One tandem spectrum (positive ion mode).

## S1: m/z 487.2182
487.2144	100	C21H36NaO11+ (precursor)
103.0757	60	C5H11O2+
219.0762	35
155.0701	35
270.0798	32
433.2062	19
147.1014	18	C7H15O3+
89.0602	14	C4H9O2+
173.0808	13
271.0914	12
Interpretation: C21H36NaO11+; most likely C21H36O11 as [M+Na]+. No structure assigned. This ion alone may not settle the call. (p = 0.85). Elutes at 4.0 min.

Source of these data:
Species: Homo sapiens
Mass spectrometer: Q Exactive
Preparation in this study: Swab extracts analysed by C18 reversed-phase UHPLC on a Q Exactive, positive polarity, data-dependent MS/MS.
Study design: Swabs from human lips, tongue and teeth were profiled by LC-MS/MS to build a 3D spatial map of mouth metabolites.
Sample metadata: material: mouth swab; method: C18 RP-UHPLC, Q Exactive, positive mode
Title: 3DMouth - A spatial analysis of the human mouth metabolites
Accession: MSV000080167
